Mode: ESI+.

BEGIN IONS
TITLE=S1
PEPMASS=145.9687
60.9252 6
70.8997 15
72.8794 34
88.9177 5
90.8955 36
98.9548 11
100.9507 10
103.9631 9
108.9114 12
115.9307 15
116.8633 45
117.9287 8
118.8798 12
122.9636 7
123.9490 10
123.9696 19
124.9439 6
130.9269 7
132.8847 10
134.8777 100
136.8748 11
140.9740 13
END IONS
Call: Likely inorganic or metal-containing ion. Estimated probability 0.80. RT 9.9 min.

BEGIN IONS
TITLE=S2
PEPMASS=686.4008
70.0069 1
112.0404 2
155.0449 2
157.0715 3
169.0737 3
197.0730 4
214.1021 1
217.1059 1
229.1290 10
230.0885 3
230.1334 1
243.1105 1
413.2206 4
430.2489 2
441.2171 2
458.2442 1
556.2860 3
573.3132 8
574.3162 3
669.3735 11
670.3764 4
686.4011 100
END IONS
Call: Precursor loses NH3 to 669.3735. Low-mass fragments fit 155.0449 C6H7N2O3+. No confident formula. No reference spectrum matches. RT 3.0 min.

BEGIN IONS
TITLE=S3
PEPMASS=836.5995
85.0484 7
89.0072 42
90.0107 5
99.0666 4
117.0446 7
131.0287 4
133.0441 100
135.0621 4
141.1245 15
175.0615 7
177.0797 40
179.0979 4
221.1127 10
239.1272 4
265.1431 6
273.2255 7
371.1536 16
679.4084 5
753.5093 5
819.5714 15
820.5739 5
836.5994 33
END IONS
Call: Precursor loses NH3 to 819.5714. Low-mass fragments fit 117.0446 C7H5N2+. No confident formula. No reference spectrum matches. RT 5.0 min.

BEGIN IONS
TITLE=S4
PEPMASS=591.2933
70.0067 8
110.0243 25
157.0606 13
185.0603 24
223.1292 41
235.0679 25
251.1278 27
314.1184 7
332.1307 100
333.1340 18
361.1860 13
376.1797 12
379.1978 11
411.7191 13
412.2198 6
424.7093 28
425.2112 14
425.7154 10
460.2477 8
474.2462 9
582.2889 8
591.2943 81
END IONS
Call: Low-mass fragments fit 157.0606 C6H9N2O3+, 110.0243 C5H4NO2+. No confident formula. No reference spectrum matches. RT 2.2 min.

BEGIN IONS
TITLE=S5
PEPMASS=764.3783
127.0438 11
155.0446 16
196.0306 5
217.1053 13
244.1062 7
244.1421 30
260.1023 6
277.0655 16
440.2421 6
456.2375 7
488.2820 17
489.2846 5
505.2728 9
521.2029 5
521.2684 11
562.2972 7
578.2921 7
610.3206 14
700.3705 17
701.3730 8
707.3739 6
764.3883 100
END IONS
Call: Low-mass fragments fit 155.0446 C6H7N2O3+. No confident formula. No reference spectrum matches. RT 2.4 min.

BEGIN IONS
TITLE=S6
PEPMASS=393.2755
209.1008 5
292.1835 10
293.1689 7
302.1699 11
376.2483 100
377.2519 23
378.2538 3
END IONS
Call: Precursor loses NH3 to 376.2483. Candidate ion formulas, none certain: C22H37N2O4+, score 0.89. Top candidate: [M+H]+ of C22H36N2O4. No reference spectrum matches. RT 4.5 min.

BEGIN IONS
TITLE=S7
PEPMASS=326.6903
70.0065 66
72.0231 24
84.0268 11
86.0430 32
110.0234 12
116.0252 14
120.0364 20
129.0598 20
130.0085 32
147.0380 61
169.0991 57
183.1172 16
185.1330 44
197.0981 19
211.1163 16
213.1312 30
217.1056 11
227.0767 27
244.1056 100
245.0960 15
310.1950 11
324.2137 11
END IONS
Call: Low-mass fragments fit 110.0234 C5H4NO2+. No confident formula. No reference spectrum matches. RT 2.8 min.

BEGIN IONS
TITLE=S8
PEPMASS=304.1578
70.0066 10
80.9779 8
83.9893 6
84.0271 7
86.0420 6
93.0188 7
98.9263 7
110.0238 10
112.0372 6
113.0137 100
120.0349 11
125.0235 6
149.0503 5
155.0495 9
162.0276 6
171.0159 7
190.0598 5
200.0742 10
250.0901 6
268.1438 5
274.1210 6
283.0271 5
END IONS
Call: No confident formula. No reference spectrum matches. RT 4.3 min.

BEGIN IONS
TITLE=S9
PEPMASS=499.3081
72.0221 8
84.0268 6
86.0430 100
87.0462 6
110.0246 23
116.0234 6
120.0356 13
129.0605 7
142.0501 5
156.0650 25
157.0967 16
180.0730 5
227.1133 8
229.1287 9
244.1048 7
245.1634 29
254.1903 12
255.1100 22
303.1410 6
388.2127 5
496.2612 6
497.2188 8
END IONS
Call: Low-mass fragments fit 142.0501 C6H8NO3+, 110.0246 C5H4NO2+. No confident formula. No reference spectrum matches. RT 4.1 min.

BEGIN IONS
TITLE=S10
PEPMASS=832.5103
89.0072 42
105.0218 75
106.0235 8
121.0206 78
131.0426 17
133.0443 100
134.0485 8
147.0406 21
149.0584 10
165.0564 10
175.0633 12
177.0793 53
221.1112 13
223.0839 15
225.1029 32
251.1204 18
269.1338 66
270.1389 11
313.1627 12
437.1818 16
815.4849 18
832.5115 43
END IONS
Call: Precursor loses NH3 to 815.4849. No confident formula. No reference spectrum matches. RT 4.6 min.

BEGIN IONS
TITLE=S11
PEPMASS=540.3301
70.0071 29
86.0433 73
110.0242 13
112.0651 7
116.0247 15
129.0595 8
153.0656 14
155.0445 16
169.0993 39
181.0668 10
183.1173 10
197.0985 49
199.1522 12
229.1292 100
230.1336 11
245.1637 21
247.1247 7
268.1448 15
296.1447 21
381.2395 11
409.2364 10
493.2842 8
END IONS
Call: Low-mass fragments fit 155.0445 C6H7N2O3+, 110.0242 C5H4NO2+. No confident formula. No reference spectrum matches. RT 3.5 min.

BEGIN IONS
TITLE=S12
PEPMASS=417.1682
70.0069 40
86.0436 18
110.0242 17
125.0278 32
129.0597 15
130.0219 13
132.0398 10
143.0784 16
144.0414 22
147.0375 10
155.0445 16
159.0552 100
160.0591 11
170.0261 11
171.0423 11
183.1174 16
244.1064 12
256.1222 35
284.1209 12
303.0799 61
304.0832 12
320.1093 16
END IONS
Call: Low-mass fragments fit 155.0445 C6H7N2O3+, 110.0242 C5H4NO2+. No confident formula. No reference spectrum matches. RT 1.6 min.

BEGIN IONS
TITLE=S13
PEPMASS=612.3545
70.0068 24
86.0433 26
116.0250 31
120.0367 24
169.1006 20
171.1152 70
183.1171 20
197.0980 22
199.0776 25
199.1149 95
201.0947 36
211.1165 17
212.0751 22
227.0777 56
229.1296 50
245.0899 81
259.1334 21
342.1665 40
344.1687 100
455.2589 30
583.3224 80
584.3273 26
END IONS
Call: Low-mass fragments fit 169.1006 C13H13+. No confident formula. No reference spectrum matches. RT 3.5 min.

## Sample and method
Mass spectrometer: impact HD
Study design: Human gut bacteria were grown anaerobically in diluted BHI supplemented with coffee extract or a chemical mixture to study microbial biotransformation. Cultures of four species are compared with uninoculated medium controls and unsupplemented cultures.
Extract: 50% methanol-water
Time: 48 h
Medium: diluted BHI
Run type: medium control
Treatment: coffee extract
Setting: anaerobic
Project: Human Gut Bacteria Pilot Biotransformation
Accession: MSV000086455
